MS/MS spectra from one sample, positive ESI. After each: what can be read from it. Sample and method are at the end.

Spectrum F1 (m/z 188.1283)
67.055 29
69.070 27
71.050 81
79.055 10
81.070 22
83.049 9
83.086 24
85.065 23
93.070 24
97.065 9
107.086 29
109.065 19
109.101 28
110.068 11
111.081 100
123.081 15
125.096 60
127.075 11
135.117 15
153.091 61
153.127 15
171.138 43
C9H18NO3+; most likely C9H14O3 as [M+NH4]+. No structure assigned. RT 2.1 min.
Assigned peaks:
67.055 C5H7+
69.070 C5H9+
71.050 C4H7O+
79.055 C6H7+
81.070 C6H9+
83.049 C5H7O+
83.086 C6H11+
85.065 C5H9O+
93.070 C7H9+ loss of C2H9NO3
97.065 C6H9O+ loss of C3H9NO2
107.086 C8H11+ loss of CH7NO3
109.065 C7H9O+ loss of C2H9NO2
109.101 C8H13+ loss of CH5NO3
111.081 C7H11O+ loss of C2H7NO2
123.081 C8H11O+ loss of CH7NO2
125.096 C8H13O+ loss of CH5NO2
127.075 C7H11O2+ loss of C2H7NO
153.091 C9H13O2+ loss of H2O + NH3

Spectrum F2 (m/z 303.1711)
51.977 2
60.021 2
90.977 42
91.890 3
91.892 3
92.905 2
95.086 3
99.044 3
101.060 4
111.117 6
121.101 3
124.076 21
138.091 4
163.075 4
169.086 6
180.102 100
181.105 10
Best ion formula, uncertain: C17H23N2O3+. RT 3.1 min.
Assigned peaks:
111.117 C8H15+
124.076 C7H10NO+
138.091 C8H12NO+
169.086 C9H13O3+
180.102 C10H14NO2+

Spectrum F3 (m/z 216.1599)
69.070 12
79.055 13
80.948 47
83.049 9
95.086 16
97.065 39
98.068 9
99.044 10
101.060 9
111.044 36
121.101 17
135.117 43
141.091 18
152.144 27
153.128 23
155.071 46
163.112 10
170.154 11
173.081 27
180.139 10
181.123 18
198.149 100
Ion formula C11H22NO3+; adduct and structure open. A better scan would help confirm this. RT 3.1 min.
Assigned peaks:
69.070 C5H9+
79.055 C6H7+
83.049 C5H7O+
95.086 C7H11+
97.065 C6H9O+
99.044 C5H7O2+
101.060 C5H9O2+
111.044 C6H7O2+
121.101 C9H13+ loss of C2H9NO3
135.117 C10H15+ loss of CH7NO3
141.091 C8H13O2+ loss of C3H9NO
152.144 C10H18N+ loss of CH2O2 + H2O
153.128 C10H17O+ loss of CH5NO2
163.112 C11H15O+ loss of 2 H2O + NH3
170.154 C10H20NO+ loss of CH2O2
180.139 C11H18NO+ loss of 2 H2O
181.123 C11H17O2+ loss of H2O + NH3
198.149 C11H20NO2+ loss of H2O

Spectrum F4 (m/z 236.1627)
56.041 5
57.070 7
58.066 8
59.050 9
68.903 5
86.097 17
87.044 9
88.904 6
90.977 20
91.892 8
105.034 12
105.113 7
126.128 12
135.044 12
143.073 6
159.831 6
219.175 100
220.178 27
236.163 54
Small ions: 126.128 C8H16N+, 105.113 C3H13N4+, 87.044 C4H7O2+, 86.097 C5H12N+, 59.050 C3H7O+, 58.066 C3H8N+, 57.070 C4H9+. RT 3.7 min.

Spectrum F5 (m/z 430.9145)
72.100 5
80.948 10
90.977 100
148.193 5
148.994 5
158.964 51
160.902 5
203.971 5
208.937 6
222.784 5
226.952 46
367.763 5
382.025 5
Reads as inorganic or metal-containing ion. RT 4.2 min.

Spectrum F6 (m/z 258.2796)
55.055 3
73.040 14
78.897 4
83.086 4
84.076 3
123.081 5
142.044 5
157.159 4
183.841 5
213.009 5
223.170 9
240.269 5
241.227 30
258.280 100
Best ion formula, uncertain: C16H36NO+. RT 4.3 min.

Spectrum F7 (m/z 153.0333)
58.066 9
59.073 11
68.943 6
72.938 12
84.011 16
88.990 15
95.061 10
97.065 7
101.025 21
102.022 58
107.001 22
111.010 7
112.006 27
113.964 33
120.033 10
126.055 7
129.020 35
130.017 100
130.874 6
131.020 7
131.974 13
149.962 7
Small ions: 58.066 C3H8N+. RT 4.4 min.

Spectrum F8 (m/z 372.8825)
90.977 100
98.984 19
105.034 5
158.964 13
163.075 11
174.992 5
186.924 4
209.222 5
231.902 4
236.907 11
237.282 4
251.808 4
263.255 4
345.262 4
Reads as inorganic or metal-containing ion. RT 4.4 min.

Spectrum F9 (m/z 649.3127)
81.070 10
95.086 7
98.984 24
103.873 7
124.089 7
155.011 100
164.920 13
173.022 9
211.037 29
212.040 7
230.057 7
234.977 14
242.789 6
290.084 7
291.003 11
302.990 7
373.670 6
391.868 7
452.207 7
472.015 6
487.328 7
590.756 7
Best ion formula, uncertain: C27H55O13P2+. RT 5.3 min.
Assigned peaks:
81.070 C6H9+
95.086 C7H11+
98.984 H4O4P+
155.011 C3H8O5P+
173.022 C3H10O6P+
211.037 C6H12O6P+
234.977 C3H9O8P2+
291.003 C6H13O9P2+
487.328 C26H47O8+

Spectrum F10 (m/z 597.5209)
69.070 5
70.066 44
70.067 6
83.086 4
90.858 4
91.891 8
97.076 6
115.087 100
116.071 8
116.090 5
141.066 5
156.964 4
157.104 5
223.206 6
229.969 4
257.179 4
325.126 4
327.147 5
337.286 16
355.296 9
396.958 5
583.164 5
C35H69N2O5+; most likely C35H68N2O5 as [M+H]+. No structure assigned. Class: Carboxylic acids and derivatives. RT 5.6 min.
Assigned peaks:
69.070 C5H9+
70.066 C4H8N+
83.086 C6H11+
97.076 C5H9N2+
115.087 C5H11N2O+
116.071 C5H10NO2+
141.066 C6H9N2O2+
223.206 C15H27O+
337.286 C20H37N2O2+
355.296 C20H39N2O3+
Candidates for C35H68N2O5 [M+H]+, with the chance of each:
CCCCCCCCCCCCC(CC(=O)NC(CCCN)C(=O)O)OC(=O)CCCCCCCCCCCC(C)C (in silico), p=10%
CC(C)CCCCCCCCCCCC(=O)OC(CCCCCCCCCC(C)C)CC(=O)NC(CCCN)C(=O)O (in silico), p=5%
CCCCCCCCCCCCCCC(=O)OC(CCCCCCC)CCCCCCC(=O)NC(CCCN)C(=O)O, p=3%
5-amino-2-(9-undecanoyloxynonadecanoylamino)pentanoic acid, CCCCCCCCCCC(=O)OC(CCCCCCCCCC)CCCCCCCC(=O)NC(CCCN)C(=O)O, p=3%
none of these, p=79%

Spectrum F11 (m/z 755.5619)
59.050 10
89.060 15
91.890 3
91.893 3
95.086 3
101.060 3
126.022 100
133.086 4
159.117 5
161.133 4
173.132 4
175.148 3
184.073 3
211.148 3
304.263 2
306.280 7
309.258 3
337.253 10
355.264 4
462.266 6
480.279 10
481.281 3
Small ions: 159.117 C12H15+, 89.060 C4H9O2+, 59.050 C3H7O+. RT 5.9 min.

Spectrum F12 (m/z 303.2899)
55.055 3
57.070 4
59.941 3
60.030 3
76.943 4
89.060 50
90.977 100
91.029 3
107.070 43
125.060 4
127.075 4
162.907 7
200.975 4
Best ion formula, uncertain: C18H39O3+. RT 6.6 min.

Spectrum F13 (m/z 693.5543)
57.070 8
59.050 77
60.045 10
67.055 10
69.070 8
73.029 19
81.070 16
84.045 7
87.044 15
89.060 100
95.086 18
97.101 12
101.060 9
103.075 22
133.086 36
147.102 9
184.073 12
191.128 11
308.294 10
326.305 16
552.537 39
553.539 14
Mass differences fit C2H8NO4P to 552.537. Small ions: 97.101 C7H13+, 95.086 C7H11+, 89.060 C4H9O2+, 87.044 C4H7O2+, 84.045 C4H6NO+, 81.070 C6H9+, 73.029 C3H5O2+, 69.070 C5H9+, 67.055 C5H7+, 60.045 C2H6NO+, 59.050 C3H7O+, 57.070 C4H9+. RT 6.7 min.

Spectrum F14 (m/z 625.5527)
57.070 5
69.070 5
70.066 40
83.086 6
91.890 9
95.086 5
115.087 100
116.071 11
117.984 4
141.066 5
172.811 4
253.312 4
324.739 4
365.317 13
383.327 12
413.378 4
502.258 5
C37H73N2O5+; most likely C37H72N2O5 as [M+H]+. No structure assigned. RT 7.0 min.
Assigned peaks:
57.070 C4H9+
69.070 C5H9+
70.066 C4H8N+
83.086 C6H11+
95.086 C7H11+
115.087 C5H11N2O+
116.071 C5H10NO2+
141.066 C6H9N2O2+
365.317 C22H41N2O2+
383.327 C22H43N2O3+
Candidates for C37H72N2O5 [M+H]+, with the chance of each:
Ornithine-containing lipid, CC(C)CCCCCCCCCCCC(=O)OC(CCCCCCCCCCCC(C)C)CC(=O)NC(CCCN)C(=O)O, p=15%
CCCCCCCCCCCCCCC(CC(=O)NC(CCCN)C(=O)O)OC(=O)CCCCCCCCCCCC(C)C (in silico), p=6%
CCCCCCCCCCCCCCC(=O)OC(CCCCCCCCCCCCCC)CC(=O)NC(CCCN)C(=O)O (in silico), p=3%
none of these, p=76%

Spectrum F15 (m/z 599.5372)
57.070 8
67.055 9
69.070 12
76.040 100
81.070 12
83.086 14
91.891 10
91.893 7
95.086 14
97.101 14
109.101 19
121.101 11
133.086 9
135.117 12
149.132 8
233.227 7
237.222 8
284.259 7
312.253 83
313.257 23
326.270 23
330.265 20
Best ion formula, uncertain: C38H72NaO3+. This ion alone may not settle the call. Much of the strong signal is not assigned to this ion. RT 7.2 min.

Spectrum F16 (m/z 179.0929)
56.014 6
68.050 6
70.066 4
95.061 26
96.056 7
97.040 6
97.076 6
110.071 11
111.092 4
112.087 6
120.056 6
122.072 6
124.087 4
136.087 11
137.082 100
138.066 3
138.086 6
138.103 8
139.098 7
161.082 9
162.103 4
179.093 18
C8H11N4O+; most likely C8H10N4O as [M+H]+. No structure assigned. RT 7.2 min.
Assigned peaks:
56.014 C2H2NO+
68.050 C4H6N+
95.061 C5H7N2+ loss of C3H4N2O
96.056 C4H6N3+ loss of C4H5NO
97.040 C4H5N2O+ loss of C4H6N2
97.076 C5H9N2+ loss of C3H2N2O
110.071 C5H8N3+ loss of C3H3NO
112.087 C5H10N3+ loss of C3HNO
120.056 C6H6N3+ loss of C2H5NO
122.072 C6H8N3+ loss of C2H3NO
136.087 C7H10N3+ loss of HNCO
137.082 C6H9N4+ loss of C2H2O
161.082 C8H9N4+ loss of H2O
179.093 C8H11N4O+ precursor

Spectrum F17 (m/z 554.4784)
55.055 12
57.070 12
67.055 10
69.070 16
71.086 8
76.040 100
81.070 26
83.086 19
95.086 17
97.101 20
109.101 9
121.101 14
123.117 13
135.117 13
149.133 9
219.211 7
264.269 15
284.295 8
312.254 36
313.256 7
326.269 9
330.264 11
[M+H]+ of C33H63NO5; a weak lead is CC(C)CCCCCCCCCCCC(=O)OC(CCCCCCCCCCC(C)C)CC(=O)NCC(=O)O or something close to it. Class: Carboxylic acids and derivatives. RT 7.2 min.
Assigned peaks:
55.055 C4H7+
57.070 C4H9+
67.055 C5H7+
69.070 C5H9+
71.086 C5H11+
76.040 C2H6NO2+
81.070 C6H9+
83.086 C6H11+
95.086 C7H11+
97.101 C7H13+
109.101 C8H13+
121.101 C9H13+
123.117 C9H15+
135.117 C10H15+
149.133 C11H17+
219.211 C16H27+
264.269 C18H34N+
284.295 C18H38NO+
312.254 C18H34NO3+
326.269 C19H36NO3+
330.264 C18H36NO4+
Candidates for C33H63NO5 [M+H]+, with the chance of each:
Topostin B-553, CCCCCCCCCCCCCC(CC(=O)NCC(=O)O)OC(=O)CCCCCCCCCCCC(C)C, p=15%
CC(C)CCCCCCCCCCCC(=O)OC(CCCCCCCCCCC(C)C)CC(=O)NCC(=O)O, p=12%
none of these, p=73%

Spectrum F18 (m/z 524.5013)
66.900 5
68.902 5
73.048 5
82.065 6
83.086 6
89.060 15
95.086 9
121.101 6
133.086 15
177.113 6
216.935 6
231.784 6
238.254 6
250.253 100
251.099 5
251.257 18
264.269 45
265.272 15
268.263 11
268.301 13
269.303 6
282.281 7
Small ions: 121.101 C9H13+, 95.086 C7H11+, 89.060 C4H9O2+, 83.086 C6H11+, 82.065 C5H8N+. RT 7.5 min.

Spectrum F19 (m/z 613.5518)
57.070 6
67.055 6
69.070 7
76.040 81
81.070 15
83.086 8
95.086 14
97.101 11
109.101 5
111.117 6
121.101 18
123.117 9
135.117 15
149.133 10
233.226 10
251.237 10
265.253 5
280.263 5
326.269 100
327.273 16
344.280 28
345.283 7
Best ion formula, uncertain: C36H73N2O5+. This ion alone may not settle the call. RT 7.5 min.
Assigned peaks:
57.070 C4H9+
67.055 C5H7+
69.070 C5H9+
76.040 C2H6NO2+
81.070 C6H9+
83.086 C6H11+
95.086 C7H11+
97.101 C7H13+
109.101 C8H13+
111.117 C8H15+
121.101 C9H13+
123.117 C9H15+
135.117 C10H15+
149.133 C11H17+
233.226 C17H29+
251.237 C17H31O+
265.253 C18H33O+
280.263 C18H34NO+
326.269 C19H36NO3+
344.280 C19H38NO4+

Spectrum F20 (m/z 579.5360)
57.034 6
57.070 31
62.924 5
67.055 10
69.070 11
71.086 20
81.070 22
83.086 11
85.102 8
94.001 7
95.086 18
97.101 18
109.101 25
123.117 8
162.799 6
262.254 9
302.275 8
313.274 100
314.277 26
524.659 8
Best ion formula, uncertain: C37H71O4+. RT 7.7 min.
Assigned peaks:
57.034 C3H5O+
57.070 C4H9+
67.055 C5H7+
69.070 C5H9+
71.086 C5H11+
81.070 C6H9+
83.086 C6H11+
85.102 C6H13+
95.086 C7H11+
97.101 C7H13+
109.101 C8H13+
123.117 C9H15+
313.274 C19H37O3+

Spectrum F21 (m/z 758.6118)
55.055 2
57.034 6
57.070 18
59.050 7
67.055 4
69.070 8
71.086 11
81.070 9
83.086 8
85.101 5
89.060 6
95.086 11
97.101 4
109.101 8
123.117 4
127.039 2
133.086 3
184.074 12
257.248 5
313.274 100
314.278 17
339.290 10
Candidate ion formulas, none certain: C43H84NO9+ 0.25; C50H80NO4+ 0.19. Small ions: 109.101 C8H13+, 95.086 C7H11+, 89.060 C4H9O2+, 85.101 C6H13+, 83.086 C6H11+, 81.070 C6H9+, 71.086 C5H11+, 69.070 C5H9+, 59.050 C3H7O+, 57.070 C4H9+, 57.034 C3H5O+. RT 7.8 min.

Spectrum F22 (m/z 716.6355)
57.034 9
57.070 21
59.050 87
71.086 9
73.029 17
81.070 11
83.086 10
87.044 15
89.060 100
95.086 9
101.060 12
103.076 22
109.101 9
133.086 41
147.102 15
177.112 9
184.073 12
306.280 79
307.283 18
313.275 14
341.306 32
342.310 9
Small ions: 109.101 C8H13+, 95.086 C7H11+, 89.060 C4H9O2+, 87.044 C4H7O2+, 83.086 C6H11+, 81.070 C6H9+, 73.029 C3H5O2+, 71.086 C5H11+, 59.050 C3H7O+, 57.070 C4H9+, 57.034 C3H5O+. RT 8.1 min.

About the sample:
Mass spectrometer: Q Exactive
Sample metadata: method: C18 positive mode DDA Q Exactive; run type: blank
Study: Maternal Infant Mouse Antibiotics
